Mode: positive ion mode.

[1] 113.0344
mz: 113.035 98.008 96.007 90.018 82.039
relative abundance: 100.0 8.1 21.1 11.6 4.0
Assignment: Likely formula C4H4N2O2 ([M+H]+, ion C4H5N2O2+). RT = 35 s

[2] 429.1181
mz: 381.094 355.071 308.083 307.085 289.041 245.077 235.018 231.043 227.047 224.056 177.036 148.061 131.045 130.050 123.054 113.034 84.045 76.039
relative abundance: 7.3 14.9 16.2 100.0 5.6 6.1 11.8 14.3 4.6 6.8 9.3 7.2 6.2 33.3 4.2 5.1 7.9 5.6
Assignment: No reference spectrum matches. No confident formula. Low-mass fragments fit 130.050 C5H8NO3+, 84.045 C4H6NO+, 76.039 C2H6NO2+. RT = 38 s

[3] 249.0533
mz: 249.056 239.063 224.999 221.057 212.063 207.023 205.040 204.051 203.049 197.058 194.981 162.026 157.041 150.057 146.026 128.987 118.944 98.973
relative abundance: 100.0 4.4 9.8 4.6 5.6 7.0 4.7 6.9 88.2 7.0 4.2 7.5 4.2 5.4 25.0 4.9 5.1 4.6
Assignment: Likely formula C8H12N2O5S ([M+H]+, ion C8H13N2O5S+). A better scan would help confirm this. Confidence 0.80. RT = 43 s.
Peak assignments: 249.056 C8H13N2O5S+ (precursor); 203.049 C7H11N2O3S+ (CH2O2 lost); 146.026 C5H8NO2S+

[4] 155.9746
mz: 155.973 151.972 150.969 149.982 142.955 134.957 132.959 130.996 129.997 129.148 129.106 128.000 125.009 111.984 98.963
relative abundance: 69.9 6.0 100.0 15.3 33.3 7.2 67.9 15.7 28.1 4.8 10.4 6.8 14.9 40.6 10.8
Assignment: Likely inorganic or metal-containing ion. Confidence 0.80. RT = 45 s

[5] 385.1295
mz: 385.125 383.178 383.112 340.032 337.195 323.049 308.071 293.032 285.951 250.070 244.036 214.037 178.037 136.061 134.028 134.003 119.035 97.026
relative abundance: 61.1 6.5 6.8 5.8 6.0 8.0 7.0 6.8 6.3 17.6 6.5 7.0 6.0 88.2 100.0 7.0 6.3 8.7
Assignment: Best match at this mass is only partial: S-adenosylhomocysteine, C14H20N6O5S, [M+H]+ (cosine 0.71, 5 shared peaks). No confident formula. RT = 45 s

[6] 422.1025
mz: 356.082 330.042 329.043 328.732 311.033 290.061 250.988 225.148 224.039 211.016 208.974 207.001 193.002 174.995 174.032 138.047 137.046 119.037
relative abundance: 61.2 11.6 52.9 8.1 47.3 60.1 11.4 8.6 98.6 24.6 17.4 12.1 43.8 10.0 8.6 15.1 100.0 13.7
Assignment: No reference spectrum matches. Formula candidates: C18H20N3O7S+ (94% of fragment height). Neutral losses: C5H8O4 to 290.061. RT = 56 s

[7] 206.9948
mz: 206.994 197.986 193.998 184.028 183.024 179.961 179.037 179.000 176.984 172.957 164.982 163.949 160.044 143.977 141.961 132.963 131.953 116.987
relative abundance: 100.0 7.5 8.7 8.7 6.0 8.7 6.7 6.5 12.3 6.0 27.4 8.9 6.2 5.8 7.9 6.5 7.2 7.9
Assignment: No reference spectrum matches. No confident formula. Neutral losses: CO to 179.000, CH2O to 176.984. RT = 88 s

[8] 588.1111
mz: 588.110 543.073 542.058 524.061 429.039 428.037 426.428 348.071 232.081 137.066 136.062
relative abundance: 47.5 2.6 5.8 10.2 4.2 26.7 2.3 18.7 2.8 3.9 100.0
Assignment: Tentatively CCOC1OC(COP(=O)(O)OP(=O)(O)OCC2OC(n3cnc4c(N)ncnc43)C(O)C2O)C(O)C1O or a related isomer (C17H27N5O14P2, [M+H]+). Class: Purine nucleotides. Confidence 0.67. RT = 93 s.
Candidates for C17H27N5O14P2 [M+H]+, with the chance of each: 0.67 CCOC1OC(COP(=O)(O)OP(=O)(O)OCC2OC(n3cnc4c(N)ncnc43)C(O)C2O)C(O)C1O; 0.33 other
Peak assignments: 588.110 C17H28N5O14P2+ (precursor); 542.058 C16H22N3O14P2+ (CH6N2 lost); 524.061 C15H20N5O12P2+ (C2H8O2 lost)

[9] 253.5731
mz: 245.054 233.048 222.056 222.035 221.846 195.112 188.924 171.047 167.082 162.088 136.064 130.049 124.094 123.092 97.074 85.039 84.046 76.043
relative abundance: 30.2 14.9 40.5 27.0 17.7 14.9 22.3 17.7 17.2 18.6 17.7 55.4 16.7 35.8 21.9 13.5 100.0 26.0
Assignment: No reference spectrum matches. No confident formula. RT = 97 s

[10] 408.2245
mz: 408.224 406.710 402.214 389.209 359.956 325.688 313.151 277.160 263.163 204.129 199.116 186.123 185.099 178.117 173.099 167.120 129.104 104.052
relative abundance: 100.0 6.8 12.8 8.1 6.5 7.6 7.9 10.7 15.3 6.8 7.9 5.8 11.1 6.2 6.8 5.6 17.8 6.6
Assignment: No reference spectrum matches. No confident formula. RT = 97 s

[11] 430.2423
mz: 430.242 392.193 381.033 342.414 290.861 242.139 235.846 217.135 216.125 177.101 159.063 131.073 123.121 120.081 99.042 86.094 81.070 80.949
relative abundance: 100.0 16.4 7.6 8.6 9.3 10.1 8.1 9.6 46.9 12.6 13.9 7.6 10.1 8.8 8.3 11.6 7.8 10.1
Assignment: The ion is C21H36NO8+. A better scan would help confirm this. RT = 134 s

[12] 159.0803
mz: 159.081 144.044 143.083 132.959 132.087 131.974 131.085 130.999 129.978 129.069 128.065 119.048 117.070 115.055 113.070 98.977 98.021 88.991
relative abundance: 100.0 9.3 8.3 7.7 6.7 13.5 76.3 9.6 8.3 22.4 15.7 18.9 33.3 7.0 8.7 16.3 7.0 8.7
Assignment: The ion is C11H11O+. A better scan would help confirm this. Confidence 0.98. RT = 136 s.
Peak assignments: 159.081 C11H11O+ (precursor); 131.085 C10H11+ (CO lost); 129.069 C10H9+ (CH2O lost); 119.048 C8H7O+ (C3H4 lost); 117.070 C9H9+ (C2H2O lost); 115.055 C9H7+ (C2H4O lost)

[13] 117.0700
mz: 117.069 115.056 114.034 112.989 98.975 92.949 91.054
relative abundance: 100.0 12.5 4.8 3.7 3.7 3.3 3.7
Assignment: The ion is C9H9+. A better scan would help confirm this. RT = 137 s

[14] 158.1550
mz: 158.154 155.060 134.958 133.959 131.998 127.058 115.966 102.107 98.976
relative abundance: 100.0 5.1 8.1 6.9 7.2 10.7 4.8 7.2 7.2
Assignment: Ion formula probably C9H20NO+. A better scan would help confirm this. RT = 181 s

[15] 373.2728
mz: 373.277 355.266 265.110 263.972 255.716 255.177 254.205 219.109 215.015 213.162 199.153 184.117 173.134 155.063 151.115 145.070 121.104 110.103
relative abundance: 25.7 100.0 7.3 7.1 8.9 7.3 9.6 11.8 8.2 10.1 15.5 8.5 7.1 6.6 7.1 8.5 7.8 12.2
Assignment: Ion formula probably C24H37O3+. Confidence 0.90. RT = 184 s.
Peak assignments: 373.277 C24H37O3+ (precursor); 355.266 C24H35O2+ (H2O lost); 173.134 C13H17+

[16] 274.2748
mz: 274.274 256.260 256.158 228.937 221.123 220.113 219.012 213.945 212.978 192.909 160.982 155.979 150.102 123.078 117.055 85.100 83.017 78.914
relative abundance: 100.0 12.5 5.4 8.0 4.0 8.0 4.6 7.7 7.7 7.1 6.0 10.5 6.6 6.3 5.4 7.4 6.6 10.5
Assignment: Ion formula probably C16H36NO2+. A better scan would help confirm this. RT = 185 s

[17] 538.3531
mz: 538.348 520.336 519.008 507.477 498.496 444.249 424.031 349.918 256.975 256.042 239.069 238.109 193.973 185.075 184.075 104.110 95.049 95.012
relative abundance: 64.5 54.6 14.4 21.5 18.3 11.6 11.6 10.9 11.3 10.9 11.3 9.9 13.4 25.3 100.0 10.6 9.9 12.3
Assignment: Ion formula probably C26H53NO8P+. RT = 195 s

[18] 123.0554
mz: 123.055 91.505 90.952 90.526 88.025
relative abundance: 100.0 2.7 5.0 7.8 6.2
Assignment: The ion is C6H7N2O+. A better scan would help confirm this. RT = 221 s

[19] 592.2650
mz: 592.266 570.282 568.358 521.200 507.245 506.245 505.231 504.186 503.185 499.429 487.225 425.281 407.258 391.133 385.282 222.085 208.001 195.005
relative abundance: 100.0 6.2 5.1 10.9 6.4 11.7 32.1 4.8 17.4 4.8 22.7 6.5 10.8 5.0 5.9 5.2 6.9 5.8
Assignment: A weak lead: LPS 22:6, C28H44NO9P, [M+Na]+. This ion alone may not settle the call. Confidence 0.57. RT = 249 s.
Peak assignments: 592.266 C28H44NNaO9P+ (precursor); 507.245 C25H41NaO7P+ (C3H3NO2 lost); 222.085 C6H18NNaO4P+

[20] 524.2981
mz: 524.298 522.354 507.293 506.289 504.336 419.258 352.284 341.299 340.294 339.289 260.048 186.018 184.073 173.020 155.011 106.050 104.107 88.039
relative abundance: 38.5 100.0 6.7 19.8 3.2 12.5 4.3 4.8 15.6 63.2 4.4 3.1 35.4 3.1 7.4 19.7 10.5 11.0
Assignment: The ion is C24H47NO9P+. Class: Glycerophospholipids. Confidence 1.00. RT = 281 s.
Peak assignments: 524.298 C24H47NO9P+ (precursor); 506.289 C24H45NO8P+ (H2O lost); 419.258 C21H40O6P+; 352.284 C21H38NO3+; 339.289 C21H39O3+; 184.073 C5H15NO4P+; 155.011 C3H8O5P+; 106.050 C3H8NO3+; 104.107 C5H14NO+; 88.039 C3H6NO2+

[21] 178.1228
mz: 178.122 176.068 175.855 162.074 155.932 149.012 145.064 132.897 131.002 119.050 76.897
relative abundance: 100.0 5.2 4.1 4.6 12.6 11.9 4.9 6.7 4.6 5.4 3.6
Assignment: Ion formula probably C11H16NO+. RT = 305 s

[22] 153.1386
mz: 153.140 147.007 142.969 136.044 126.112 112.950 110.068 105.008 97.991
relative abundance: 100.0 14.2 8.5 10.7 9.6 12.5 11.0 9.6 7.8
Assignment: Ion formula probably C9H17N2+. RT = 360 s

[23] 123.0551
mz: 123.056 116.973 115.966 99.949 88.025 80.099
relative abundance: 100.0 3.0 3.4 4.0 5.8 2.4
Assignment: Likely formula C6H6N2O ([M+H]+, ion C6H7N2O+). RT = 395 s

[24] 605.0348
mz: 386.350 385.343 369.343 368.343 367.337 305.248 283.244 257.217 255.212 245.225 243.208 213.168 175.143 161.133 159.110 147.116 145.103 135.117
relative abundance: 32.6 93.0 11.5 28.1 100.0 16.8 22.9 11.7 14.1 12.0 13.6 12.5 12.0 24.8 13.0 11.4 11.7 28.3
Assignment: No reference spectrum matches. No confident formula. Low-mass fragments fit 161.133 C12H17+, 135.117 C10H15+. RT = 417 s

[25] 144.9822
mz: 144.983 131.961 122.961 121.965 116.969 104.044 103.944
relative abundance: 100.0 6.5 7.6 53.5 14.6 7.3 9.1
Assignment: Likely inorganic or metal-containing ion. Confidence 0.80. RT = 432 s

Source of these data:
Sample origin: Mus musculus
Acquired on: Bruker impact HD (Q-TOF)
Preparation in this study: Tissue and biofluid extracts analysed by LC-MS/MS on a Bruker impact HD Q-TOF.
Time: embryonic day 17.5
Study: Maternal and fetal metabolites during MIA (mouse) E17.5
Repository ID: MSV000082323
